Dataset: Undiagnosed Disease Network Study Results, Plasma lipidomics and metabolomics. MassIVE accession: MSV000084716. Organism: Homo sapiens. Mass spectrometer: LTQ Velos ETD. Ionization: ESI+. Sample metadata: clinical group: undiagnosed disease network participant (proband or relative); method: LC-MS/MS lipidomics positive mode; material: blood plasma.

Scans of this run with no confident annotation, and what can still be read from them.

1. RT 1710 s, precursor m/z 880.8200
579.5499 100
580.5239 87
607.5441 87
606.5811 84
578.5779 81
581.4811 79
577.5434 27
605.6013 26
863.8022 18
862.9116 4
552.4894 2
Best ion formula, uncertain: C55H108NO6+. What was isolated is the M+2 isotope of that ion.

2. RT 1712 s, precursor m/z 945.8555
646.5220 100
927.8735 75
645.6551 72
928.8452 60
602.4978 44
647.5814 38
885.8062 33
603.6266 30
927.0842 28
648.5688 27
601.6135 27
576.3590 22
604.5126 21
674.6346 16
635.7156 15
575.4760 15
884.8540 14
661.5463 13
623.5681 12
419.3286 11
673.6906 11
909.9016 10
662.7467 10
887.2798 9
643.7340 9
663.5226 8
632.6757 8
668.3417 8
Best ion formula, uncertain: C59H113N2O6+. This ion alone may not settle the call.

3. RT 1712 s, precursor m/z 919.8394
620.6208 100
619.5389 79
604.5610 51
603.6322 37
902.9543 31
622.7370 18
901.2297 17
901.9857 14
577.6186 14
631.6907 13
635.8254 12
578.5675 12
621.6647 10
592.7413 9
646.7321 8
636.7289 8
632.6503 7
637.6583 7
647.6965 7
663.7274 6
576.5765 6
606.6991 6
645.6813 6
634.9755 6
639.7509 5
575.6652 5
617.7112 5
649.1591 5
Best ion formula, uncertain: C57H111N2O6+. This ion alone may not settle the call.

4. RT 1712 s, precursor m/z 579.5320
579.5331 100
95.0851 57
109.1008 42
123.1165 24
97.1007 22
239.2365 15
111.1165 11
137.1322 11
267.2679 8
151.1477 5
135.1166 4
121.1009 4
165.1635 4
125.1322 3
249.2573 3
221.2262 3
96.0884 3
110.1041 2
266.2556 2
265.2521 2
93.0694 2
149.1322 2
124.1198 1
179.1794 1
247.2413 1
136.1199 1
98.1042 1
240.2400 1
Best ion formula, uncertain: C37H71O4+.
Assigned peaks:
  m/z 95.0851 C7H11+
  m/z 97.1007 C7H13+
  m/z 109.1008 C8H13+
  m/z 111.1165 C8H15+
  m/z 121.1009 C9H13+
  m/z 123.1165 C9H15+
  m/z 125.1322 C9H17+
  m/z 135.1166 C10H15+
  m/z 137.1322 C10H17+
  m/z 151.1477 C11H19+
  m/z 165.1635 C12H21+
  m/z 221.2262 C16H29+
  m/z 239.2365 C16H31O+
  m/z 249.2573 C18H33+
  m/z 267.2679 C18H35O+
  m/z 579.5331 C37H71O4+ precursor

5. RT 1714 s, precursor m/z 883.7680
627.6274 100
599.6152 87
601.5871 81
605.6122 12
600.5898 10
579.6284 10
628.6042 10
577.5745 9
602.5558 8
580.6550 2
Ion C55H104NaO6+, likely [M+Na]+ of C55H104O6; structure open. Class: Glycerolipids. This scan alone may not settle the call.
Assigned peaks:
  m/z 601.5871 C39H78NaO2+
  m/z 627.6274 C40H83O4+

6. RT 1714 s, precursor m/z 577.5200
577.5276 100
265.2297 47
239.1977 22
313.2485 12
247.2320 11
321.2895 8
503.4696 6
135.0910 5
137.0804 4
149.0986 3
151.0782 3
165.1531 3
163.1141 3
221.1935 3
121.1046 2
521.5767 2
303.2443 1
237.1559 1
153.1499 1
Small ions: 137.0804 C5H13O4+, 135.0910 C8H11N2+.

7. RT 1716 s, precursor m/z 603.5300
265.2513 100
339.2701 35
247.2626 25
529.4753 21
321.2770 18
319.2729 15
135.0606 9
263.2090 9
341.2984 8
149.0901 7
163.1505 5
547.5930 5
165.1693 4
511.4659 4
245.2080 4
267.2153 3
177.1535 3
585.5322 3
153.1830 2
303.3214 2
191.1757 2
Ion C39H71O4+, likely [M+H-H2O]+ of C39H72O5; structure open. This scan alone may not settle the call.
Assigned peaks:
  m/z 265.2513 C18H33O+
  m/z 321.2770 C21H37O2+

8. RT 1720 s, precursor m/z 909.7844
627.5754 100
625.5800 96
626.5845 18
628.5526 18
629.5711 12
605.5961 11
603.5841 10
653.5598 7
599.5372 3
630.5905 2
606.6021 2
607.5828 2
Ion formula C57H106NaO6+; adduct and structure open. This scan alone may not settle the call.
